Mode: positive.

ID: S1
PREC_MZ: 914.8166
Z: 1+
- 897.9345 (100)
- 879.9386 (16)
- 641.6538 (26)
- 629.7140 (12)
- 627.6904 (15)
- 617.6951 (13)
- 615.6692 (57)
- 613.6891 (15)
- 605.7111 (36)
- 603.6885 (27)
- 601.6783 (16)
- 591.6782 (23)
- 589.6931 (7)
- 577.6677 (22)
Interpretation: Fragment formulas: 617.6951 C44H89+, 591.6782 C42H87+. Best ion formula, uncertain: C58H108NO6+. RT 4268 s.

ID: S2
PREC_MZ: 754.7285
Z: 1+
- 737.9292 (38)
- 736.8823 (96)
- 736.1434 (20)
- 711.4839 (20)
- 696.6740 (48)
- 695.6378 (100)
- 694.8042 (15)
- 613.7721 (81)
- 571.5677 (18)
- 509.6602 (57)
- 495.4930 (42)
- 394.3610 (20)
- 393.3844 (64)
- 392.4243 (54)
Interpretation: Best ion formula, uncertain: C47H96NO5+. A better scan would help confirm this. RT 4262 s.

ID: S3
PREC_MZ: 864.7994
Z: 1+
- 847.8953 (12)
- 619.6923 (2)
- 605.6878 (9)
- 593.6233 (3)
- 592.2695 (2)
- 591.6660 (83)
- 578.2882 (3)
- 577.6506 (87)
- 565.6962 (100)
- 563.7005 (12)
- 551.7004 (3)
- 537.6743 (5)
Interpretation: Best ion formula, uncertain: C54H106NO6+. Estimated probability 0.54. RT 4283 s.

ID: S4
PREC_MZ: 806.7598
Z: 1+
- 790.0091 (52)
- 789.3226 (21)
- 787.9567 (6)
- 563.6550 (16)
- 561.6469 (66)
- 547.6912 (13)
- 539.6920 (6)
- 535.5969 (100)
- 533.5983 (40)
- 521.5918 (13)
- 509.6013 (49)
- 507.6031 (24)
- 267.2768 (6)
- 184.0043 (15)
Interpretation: Best ion formula, uncertain: C51H100NO5+. RT 4264 s.

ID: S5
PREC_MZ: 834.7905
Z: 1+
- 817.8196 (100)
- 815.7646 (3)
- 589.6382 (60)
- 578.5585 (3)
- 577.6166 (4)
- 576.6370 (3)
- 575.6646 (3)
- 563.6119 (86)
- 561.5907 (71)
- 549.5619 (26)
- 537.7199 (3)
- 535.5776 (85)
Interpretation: Best ion formula, uncertain: C53H104NO5+. RT 4300 s.

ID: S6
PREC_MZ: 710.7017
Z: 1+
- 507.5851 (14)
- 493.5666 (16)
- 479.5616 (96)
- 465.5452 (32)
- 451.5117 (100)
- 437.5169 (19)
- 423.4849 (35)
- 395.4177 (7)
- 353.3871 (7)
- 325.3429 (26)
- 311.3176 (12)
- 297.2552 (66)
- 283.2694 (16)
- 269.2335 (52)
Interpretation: Best ion formula, uncertain: C45H92NO4+. RT 4288 s.

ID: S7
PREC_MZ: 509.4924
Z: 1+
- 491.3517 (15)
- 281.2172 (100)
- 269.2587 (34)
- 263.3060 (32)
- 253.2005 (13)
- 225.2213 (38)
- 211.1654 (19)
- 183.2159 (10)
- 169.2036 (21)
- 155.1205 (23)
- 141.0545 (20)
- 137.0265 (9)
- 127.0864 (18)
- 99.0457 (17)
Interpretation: Best ion formula, uncertain: C33H65O3+. A better scan would help confirm this. Much of the strong signal is not assigned to this ion. RT 4301 s.

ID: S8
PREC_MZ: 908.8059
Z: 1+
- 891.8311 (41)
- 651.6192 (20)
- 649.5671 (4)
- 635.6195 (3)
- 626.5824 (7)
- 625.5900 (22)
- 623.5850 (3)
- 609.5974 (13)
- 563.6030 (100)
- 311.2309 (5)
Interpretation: Best ion formula, uncertain: C59H106NO5+. RT 4282 s.

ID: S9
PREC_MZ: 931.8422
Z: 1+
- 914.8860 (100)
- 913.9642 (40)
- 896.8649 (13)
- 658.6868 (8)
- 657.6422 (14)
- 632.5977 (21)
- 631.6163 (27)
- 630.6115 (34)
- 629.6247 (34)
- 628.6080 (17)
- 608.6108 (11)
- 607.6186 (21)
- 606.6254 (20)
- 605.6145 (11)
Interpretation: Best ion formula, uncertain: C58H111N2O6+. Another ion of the same compound would help confirm this. RT 4294 s.

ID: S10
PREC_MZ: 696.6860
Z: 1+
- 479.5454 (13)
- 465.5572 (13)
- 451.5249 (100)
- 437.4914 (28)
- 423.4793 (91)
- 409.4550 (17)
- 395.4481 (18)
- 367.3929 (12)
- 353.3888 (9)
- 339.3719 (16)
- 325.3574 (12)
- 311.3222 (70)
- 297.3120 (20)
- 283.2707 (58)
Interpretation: Best ion formula, uncertain: C44H90NO4+. RT 4260 s.

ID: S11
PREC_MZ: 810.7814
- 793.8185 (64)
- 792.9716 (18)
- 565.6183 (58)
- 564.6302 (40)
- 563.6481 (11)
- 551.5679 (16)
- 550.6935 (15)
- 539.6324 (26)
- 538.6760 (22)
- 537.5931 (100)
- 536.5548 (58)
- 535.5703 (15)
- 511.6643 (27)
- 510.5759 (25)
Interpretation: Best ion formula, uncertain: C51H102NO5+. The selected precursor is its M+2 isotope peak. RT 4304 s.

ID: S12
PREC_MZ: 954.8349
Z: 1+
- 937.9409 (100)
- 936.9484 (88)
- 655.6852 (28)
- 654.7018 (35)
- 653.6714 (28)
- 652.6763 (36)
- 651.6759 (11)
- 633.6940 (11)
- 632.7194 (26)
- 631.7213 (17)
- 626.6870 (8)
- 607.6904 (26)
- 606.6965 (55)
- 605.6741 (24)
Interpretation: Best ion formula, uncertain: C61H110NO6+. The selected precursor is its M+2 isotope peak. RT 4280 s.

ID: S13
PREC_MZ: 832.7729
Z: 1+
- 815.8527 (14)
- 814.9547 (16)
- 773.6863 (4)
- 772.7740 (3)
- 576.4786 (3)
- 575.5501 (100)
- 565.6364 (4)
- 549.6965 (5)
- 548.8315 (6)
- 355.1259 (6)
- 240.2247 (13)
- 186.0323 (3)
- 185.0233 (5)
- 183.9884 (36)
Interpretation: Best ion formula, uncertain: C53H102NO5+. A better scan would help confirm this. RT 4297 s.

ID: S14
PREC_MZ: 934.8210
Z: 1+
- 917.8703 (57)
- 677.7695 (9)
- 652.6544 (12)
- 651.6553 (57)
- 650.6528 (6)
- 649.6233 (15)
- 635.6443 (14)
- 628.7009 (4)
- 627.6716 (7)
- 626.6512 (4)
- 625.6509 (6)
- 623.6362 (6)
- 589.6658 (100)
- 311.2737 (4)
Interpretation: Best ion formula, uncertain: C61H108NO5+. A better scan would help confirm this. Estimated probability 0.78. RT 4287 s.

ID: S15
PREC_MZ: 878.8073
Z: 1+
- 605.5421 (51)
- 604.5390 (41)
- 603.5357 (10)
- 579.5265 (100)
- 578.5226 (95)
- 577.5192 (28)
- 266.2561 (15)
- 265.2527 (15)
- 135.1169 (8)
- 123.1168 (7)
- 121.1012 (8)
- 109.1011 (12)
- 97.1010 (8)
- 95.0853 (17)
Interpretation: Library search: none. Formula: undetermined. Low-mass fragments fit 135.1169 C10H15+, 123.1168 C9H15+, 121.1012 C9H13+, 109.1011 C8H13+, 97.1010 C7H13+, 95.0853 C7H11+. RT 4266 s.

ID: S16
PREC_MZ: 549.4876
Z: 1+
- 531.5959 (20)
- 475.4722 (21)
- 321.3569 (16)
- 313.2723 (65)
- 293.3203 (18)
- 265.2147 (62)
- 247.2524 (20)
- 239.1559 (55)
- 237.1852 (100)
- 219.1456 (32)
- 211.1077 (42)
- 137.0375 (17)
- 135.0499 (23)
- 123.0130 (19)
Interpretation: Best ion formula, uncertain: C35H65O4+. RT 4304 s.

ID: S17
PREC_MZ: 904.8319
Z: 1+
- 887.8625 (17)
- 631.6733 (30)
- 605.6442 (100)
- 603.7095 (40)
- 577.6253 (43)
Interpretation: Composition C57H110NO6+; not identified further. A better scan would help confirm this. RT 4307 s.

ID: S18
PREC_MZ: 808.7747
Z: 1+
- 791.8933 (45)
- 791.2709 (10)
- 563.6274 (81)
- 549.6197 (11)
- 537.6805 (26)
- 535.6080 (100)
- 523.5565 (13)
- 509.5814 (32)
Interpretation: Best ion formula, uncertain: C51H102NO5+. Much of the strong signal is not assigned to this ion. RT 4300 s.

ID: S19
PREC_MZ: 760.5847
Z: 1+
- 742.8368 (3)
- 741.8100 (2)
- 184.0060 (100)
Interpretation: Composition C42H83NO8P+; not identified further. A better scan would help confirm this. RT 4263 s.

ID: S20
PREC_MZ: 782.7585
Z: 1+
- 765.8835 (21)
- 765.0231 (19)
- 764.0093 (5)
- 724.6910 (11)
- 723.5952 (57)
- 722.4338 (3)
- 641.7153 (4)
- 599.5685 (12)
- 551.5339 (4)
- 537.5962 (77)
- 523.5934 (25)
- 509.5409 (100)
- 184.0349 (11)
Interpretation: Best ion formula, uncertain: C49H100NO5+. A better scan would help confirm this. RT 4301 s.

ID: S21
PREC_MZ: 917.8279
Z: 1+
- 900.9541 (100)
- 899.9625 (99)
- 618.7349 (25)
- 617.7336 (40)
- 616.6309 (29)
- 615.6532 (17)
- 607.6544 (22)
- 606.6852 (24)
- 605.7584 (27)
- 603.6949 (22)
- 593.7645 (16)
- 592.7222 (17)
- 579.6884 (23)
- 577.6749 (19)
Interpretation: Best ion formula, uncertain: C57H109N2O6+. A better scan would help confirm this. RT 4267 s.

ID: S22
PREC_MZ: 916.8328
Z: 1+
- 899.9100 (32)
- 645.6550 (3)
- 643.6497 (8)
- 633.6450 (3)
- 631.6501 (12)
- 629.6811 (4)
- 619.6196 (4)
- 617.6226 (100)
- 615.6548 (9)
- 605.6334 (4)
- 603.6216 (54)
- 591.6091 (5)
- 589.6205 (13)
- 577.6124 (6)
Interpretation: Best ion formula, uncertain: C58H110NO6+. RT 4300 s.

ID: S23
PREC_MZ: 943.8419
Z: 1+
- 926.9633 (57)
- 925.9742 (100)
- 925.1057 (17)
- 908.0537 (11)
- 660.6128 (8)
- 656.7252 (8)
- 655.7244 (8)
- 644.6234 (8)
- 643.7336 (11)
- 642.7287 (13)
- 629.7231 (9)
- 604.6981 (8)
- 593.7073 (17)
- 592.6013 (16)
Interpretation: Best ion formula, uncertain: C59H111N2O6+. Another ion of the same compound would help confirm this. Much of the strong signal is not assigned to this ion. RT 4278 s.

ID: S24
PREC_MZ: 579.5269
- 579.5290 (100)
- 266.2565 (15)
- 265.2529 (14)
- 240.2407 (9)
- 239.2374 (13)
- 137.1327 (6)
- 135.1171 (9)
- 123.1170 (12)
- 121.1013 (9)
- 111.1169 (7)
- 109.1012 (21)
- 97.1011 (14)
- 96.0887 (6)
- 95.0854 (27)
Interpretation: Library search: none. Formula: undetermined. Low-mass fragments fit 137.1327 C10H17+, 135.1171 C10H15+, 123.1170 C9H15+, 121.1013 C9H13+, 111.1169 C8H15+, 109.1012 C8H13+, 97.1011 C7H13+, 95.0854 C7H11+. RT 4271 s.

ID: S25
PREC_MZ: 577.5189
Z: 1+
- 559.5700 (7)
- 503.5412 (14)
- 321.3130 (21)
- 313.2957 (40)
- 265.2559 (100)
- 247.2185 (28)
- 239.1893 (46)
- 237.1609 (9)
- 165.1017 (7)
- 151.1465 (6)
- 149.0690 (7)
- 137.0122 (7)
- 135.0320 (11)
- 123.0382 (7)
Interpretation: Best ion formula, uncertain: C37H69O4+. A better scan would help confirm this. RT 4293 s.

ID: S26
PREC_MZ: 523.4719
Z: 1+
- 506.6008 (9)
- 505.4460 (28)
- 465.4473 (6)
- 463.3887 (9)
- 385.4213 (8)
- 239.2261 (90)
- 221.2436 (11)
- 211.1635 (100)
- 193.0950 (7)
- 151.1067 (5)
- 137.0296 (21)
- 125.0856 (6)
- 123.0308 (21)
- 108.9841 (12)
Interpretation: Composition C33H63O4+; not identified further. A better scan would help confirm this. RT 4306 s.

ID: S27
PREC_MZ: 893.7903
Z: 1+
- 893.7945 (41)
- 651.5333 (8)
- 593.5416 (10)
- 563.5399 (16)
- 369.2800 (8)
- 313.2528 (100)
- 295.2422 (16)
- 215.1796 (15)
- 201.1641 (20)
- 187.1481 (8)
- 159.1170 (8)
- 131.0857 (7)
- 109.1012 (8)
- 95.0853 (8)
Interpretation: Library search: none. Formula: undetermined. Low-mass fragments fit 159.1170 C12H15+, 131.0857 C10H11+, 109.1012 C8H13+, 95.0853 C7H11+. RT 4301 s.

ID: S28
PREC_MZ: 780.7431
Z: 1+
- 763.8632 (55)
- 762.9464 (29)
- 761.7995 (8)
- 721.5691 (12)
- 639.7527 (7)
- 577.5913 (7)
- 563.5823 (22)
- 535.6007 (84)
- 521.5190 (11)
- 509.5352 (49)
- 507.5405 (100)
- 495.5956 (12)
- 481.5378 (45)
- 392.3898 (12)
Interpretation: Best ion formula, uncertain: C49H98NO5+. RT 4258 s.

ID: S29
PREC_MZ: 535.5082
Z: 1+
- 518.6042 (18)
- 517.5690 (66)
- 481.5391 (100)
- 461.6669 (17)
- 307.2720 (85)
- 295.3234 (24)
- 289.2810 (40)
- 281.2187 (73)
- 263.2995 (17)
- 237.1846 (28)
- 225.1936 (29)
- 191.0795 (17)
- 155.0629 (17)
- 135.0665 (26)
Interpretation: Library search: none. Formula: undetermined. Low-mass fragments fit 135.0665 C6H7N4+. RT 4261 s.

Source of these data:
Species: Homo sapiens
Instrument: LTQ Orbitrap Velos
Preparation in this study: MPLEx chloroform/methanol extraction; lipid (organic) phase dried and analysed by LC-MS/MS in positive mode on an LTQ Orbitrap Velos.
Treatment: MERS-CoV delta4b mutant infection
Time: 7 hours
Method: lipidomics, positive mode
Material: Calu-3 2B4 cells
Dataset: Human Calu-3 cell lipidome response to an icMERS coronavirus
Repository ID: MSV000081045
